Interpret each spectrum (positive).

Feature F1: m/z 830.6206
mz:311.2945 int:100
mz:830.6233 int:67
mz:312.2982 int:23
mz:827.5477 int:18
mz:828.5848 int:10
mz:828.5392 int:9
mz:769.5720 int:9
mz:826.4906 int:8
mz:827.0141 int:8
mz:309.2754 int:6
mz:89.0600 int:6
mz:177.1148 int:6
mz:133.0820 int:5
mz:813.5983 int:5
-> [M+NH4]+ of C42H84O14; a weak lead is CCCCCCCCCCCCCCCCCC(=O)OCCOCCOCCOCCOCCOCCOCCOCCOCCOCCOCCOCCO or something close to it. This scan alone may not settle the call. Estimated probability 0.62. It comes off at 7.8 min.
Fragment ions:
- 89.0600: C4H9O2+
- 311.2945: C20H39O2+
- 830.6233: C42H88NO14+ precursor
Possible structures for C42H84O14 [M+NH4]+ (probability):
- CCCCCCCCCCCCCCCCCC(=O)OCCOCCOCCOCCOCCOCCOCCOCCOCCOCCOCCOCCO 0.62
- something else 0.38

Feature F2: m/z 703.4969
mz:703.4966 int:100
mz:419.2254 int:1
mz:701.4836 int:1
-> C36H72NaO11+; most likely C36H72O11 as [M+Na]+. No structure assigned. Likely class: Fatty Acyls. This scan alone may not settle the call. Estimated probability 0.91. It comes off at 7.9 min.
Fragment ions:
- 419.2254: C18H36NaO9+
- 703.4966: C36H72NaO11+ precursor
Possible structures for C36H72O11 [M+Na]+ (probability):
- CCCCCCCCCCCCCCCCCC(=O)OCCOCCOCCOCCOCCOCCOCCOCCOCCO 0.43
- something else 0.57

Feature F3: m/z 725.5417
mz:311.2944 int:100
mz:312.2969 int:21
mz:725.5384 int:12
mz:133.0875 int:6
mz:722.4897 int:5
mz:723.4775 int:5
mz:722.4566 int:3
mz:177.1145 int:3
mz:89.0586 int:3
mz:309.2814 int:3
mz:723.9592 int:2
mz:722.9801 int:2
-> Tentative composition C38H77O12+. This ion alone may not settle the call. Estimated probability 0.75. It comes off at 7.9 min.
Fragment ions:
- 311.2944: C20H39O2+
- 725.5384: C38H77O12+ precursor

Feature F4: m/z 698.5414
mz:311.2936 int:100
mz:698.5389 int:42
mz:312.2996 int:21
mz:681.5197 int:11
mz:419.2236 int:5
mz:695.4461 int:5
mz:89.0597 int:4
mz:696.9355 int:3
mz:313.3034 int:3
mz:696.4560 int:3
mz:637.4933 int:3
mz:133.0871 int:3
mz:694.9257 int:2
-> Tentative composition C36H76NO11+. This ion alone may not settle the call. Estimated probability 0.90. It comes off at 7.9 min.
Fragment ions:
- 311.2936: C20H39O2+
- 698.5389: C36H76NO11+ precursor

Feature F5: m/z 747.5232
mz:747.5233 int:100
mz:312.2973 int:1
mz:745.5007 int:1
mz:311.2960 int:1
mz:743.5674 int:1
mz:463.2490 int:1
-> Tentative composition C38H76NaO12+. This scan alone may not settle the call. It comes off at 7.9 min.

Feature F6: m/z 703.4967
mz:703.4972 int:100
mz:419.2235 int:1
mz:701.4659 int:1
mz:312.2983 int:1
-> C36H72NaO11+; most likely C36H72O11 as [M+Na]+. No structure assigned. It comes off at 7.9 min.

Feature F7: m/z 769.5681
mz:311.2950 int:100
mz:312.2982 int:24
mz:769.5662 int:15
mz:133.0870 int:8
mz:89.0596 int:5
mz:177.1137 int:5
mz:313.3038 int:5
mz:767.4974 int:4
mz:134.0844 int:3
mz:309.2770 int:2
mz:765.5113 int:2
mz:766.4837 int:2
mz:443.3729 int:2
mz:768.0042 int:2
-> C40H81O13+; most likely C40H80O13 as [M+H]+. No structure assigned. This scan alone may not settle the call. Estimated probability 0.81. It comes off at 7.9 min.
Fragment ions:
- 89.0596: C4H9O2+
- 311.2950: C20H39O2+
- 769.5662: C40H81O13+ precursor
Possible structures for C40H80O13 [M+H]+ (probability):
- CCCCCCCCCCCCCCCCCC(=O)OCCOCCOCCOCCOCCOCCOCCOCCOCCOCCOCCO 0.38
- something else 0.62

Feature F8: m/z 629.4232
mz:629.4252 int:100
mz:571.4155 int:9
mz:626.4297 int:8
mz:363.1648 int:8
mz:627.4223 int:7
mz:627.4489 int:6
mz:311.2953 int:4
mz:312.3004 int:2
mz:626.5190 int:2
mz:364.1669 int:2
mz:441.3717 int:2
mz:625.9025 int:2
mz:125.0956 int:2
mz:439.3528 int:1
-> Tentative composition C32H62NaO10+. It comes off at 7.9 min.
